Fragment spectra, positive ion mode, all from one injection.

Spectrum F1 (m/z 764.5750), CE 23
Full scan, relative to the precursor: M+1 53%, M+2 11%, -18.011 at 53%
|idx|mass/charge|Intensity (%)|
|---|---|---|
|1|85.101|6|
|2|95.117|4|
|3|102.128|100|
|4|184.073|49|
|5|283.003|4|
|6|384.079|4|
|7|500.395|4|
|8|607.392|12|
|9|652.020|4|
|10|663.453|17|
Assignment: No annotation. tR 9.8 min.

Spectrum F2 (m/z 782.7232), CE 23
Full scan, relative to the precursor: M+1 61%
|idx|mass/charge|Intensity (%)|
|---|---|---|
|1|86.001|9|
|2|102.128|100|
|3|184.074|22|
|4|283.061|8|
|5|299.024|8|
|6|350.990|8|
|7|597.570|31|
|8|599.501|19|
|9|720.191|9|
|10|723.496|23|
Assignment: Tentative composition C48H96NO6+. This scan alone may not settle the call. tR 9.8 min.
Fragment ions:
  184.074 = C9H12O4+•

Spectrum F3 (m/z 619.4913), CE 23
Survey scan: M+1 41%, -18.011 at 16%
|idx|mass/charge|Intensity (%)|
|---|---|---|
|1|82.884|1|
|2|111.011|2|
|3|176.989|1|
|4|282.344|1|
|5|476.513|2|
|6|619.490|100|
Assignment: Tentative composition C36H68NaO6+. This scan alone may not settle the call. tR 9.8 min.

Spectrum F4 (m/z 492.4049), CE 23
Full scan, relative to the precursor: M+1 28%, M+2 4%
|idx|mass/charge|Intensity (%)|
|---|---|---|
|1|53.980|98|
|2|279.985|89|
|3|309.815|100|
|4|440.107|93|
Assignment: Tentative composition C30H54NO4+. This scan alone may not settle the call. Much of the strong signal is not assigned to this ion. tR 9.9 min.

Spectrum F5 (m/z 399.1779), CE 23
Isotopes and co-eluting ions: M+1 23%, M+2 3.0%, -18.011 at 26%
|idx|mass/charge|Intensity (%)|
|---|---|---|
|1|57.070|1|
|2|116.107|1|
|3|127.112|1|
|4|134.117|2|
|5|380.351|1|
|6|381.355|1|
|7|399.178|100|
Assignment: Unassigned. tR 9.9 min.

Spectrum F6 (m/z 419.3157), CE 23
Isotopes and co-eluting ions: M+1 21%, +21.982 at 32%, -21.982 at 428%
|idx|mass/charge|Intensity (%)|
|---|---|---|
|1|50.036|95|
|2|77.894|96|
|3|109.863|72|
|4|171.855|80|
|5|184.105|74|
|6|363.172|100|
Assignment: Tentative composition C26H43O4+. This scan alone may not settle the call. Much of the strong signal is not assigned to this ion. tR 9.8 min.

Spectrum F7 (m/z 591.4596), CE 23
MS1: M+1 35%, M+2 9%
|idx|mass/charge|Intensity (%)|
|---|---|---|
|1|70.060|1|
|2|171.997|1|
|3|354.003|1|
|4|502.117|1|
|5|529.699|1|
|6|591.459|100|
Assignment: Tentative composition C34H64NaO6+. This scan alone may not settle the call. tR 9.9 min.

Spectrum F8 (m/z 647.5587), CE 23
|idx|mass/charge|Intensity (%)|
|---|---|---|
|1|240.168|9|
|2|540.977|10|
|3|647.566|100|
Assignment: Tentative composition C39H76NaO5+. Another ion of the same compound would help confirm this. The spectrum may be mixed. tR 9.8 min.

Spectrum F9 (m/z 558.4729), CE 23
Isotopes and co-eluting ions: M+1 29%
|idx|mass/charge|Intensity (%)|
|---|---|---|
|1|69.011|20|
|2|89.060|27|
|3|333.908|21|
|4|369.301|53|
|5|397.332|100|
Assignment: Tentative composition C32H64NO6+. tR 9.9 min.
Fragment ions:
  397.332 = C24H45O4+ loss of C8H19NO2
  369.301 = C22H41O4+ loss of C10H23NO2

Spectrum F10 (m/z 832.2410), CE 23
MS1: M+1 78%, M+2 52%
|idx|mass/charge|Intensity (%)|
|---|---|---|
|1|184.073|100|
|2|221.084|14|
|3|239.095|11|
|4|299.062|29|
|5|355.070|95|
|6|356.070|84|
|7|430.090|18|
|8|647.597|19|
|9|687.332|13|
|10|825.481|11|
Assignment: Likely siloxane background ion. This scan alone may not settle the call. tR 9.8 min.

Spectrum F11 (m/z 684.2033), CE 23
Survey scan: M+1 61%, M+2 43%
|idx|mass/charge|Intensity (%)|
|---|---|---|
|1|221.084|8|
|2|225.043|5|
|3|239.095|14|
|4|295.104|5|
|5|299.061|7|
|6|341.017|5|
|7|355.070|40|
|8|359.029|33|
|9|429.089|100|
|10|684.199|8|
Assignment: Likely siloxane background ion. tR 9.8 min.

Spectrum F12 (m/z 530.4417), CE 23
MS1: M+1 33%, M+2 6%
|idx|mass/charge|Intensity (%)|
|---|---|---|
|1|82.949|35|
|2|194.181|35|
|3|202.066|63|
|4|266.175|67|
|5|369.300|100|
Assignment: Tentative composition C30H60NO6+. tR 9.8 min.
Fragment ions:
  369.300 = C22H41O4+ loss of C8H19NO2
  266.175 = C15H24NO3+

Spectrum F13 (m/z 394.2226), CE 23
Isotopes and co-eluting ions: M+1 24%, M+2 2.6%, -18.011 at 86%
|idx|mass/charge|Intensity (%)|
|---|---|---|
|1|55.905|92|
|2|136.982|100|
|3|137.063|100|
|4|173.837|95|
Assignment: Tentative composition C21H32NO6+. Another ion of the same compound would help confirm this. tR 9.9 min.

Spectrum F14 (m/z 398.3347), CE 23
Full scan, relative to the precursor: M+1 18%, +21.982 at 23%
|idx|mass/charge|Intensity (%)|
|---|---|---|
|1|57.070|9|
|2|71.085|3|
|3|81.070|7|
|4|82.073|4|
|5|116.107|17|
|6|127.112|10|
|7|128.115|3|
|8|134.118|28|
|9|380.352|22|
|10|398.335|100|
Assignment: The ion is C24H45O4+. What was isolated is the M+1 isotope of that ion. tR 9.8 min.

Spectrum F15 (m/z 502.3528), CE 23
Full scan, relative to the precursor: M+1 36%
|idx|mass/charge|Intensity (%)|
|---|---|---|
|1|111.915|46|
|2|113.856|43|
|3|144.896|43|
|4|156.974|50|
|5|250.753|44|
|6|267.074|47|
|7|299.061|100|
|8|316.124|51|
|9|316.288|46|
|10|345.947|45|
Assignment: Likely siloxane background ion. This scan alone may not settle the call. tR 9.7 min.

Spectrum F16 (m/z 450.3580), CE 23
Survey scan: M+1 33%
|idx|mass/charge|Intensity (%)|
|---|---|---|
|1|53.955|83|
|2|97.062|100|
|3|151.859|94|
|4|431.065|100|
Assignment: Tentative composition C27H48NO4+. This scan alone may not settle the call. Much of the strong signal is not assigned to this ion. tR 9.8 min.

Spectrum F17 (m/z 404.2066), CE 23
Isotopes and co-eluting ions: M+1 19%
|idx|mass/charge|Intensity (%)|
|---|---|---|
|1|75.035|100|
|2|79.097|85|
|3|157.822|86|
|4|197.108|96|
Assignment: Tentative composition C22H30NO6+. This scan alone may not settle the call. Much of the strong signal is not assigned to this ion. tR 9.9 min.

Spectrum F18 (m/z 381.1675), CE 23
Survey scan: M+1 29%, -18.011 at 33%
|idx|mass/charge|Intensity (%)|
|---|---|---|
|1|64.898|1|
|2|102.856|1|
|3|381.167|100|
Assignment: Tentative composition C21H26NaO5+. Another ion of the same compound would help confirm this. tR 9.7 min.

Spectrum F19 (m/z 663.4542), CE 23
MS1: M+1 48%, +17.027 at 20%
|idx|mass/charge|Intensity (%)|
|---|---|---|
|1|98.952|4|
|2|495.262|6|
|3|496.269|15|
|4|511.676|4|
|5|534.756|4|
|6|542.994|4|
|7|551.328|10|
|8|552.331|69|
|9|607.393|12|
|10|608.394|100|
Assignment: Likely formula C42H63O4P ([M+H]+, ion C42H64O4P+). tR 9.7 min.

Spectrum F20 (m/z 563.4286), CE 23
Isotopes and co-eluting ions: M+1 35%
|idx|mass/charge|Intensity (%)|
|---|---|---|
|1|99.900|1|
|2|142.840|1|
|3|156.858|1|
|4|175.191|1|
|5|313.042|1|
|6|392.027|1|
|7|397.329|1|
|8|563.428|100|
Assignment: The ion is C32H60NaO6+. Another ion of the same compound would help confirm this. tR 9.7 min.

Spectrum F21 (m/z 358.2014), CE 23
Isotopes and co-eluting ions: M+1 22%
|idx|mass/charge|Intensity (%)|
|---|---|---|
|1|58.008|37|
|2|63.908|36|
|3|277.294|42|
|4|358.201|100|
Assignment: Tentative composition C21H28NO4+. This scan alone may not settle the call. tR 9.7 min.

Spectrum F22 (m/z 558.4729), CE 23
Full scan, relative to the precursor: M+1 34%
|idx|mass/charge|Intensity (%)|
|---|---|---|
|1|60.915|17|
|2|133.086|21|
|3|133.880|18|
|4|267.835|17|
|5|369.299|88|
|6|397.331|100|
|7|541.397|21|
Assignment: Tentative composition C32H64NO6+. tR 9.8 min.
Fragment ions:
  397.331 = C24H45O4+ loss of C8H19NO2
  369.299 = C22H41O4+ loss of C10H23NO2

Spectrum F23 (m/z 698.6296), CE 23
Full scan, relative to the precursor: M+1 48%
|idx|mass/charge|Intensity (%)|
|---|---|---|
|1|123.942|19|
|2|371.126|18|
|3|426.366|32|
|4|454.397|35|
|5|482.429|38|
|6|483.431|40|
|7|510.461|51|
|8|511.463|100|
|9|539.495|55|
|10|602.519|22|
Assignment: The ion is C42H84NO6+. This scan alone may not settle the call. tR 9.8 min.

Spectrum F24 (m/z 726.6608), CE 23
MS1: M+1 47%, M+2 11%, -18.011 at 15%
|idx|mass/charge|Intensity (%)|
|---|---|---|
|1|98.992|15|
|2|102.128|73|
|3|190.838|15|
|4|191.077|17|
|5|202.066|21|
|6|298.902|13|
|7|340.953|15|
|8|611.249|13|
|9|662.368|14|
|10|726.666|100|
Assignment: Formula candidates: C44H88NO6+, score 0.08. tR 9.8 min.

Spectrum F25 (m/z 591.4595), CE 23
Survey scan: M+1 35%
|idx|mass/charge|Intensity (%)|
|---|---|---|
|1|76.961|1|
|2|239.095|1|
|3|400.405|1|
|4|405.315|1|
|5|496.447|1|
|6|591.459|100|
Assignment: Tentative composition C34H64NaO6+. This scan alone may not settle the call. tR 9.7 min.

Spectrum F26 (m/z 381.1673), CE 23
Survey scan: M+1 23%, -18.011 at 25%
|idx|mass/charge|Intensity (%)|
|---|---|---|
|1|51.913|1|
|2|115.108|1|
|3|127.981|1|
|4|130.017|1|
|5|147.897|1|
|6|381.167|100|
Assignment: Tentative composition C21H26NaO5+. Another ion of the same compound would help confirm this. tR 9.9 min.

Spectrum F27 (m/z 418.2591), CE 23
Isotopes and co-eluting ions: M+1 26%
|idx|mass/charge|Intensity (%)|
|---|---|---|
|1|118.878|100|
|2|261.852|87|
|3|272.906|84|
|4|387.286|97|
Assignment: Tentative composition C24H36NO5+. This scan alone may not settle the call. Much of the strong signal is not assigned to this ion. tR 9.7 min.

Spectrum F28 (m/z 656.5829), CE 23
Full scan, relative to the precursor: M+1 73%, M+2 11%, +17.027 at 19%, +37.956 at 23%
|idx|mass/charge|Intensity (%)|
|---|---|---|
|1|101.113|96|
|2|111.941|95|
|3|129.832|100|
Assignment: Tentative composition C39H78NO6+. This scan alone may not settle the call. Much of the strong signal is not assigned to this ion. tR 9.7 min.

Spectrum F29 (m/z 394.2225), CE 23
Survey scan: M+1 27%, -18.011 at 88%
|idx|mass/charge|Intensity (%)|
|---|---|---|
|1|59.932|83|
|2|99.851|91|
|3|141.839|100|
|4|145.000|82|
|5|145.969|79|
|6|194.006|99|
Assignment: Tentative composition C21H32NO6+. Another ion of the same compound would help confirm this. tR 9.7 min.

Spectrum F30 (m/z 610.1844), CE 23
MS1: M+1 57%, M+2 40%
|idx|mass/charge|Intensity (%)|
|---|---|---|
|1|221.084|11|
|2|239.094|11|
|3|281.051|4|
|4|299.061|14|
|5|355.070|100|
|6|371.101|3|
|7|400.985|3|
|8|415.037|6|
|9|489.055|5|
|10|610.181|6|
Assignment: Likely siloxane background ion. tR 9.8 min.

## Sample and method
Source: Homo sapiens
Mass spectrometer: Thermo Orbitrap Exploris 240
Preparation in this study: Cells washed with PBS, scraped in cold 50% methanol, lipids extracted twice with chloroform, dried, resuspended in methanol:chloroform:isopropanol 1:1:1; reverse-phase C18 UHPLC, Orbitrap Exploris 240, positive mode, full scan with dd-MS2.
Time: 72 hours post infection
Strain: HFF-hTERT fibroblasts
Material: cultured fibroblast cells
Treatment: HCMV infection (TB40/E-GFP)
This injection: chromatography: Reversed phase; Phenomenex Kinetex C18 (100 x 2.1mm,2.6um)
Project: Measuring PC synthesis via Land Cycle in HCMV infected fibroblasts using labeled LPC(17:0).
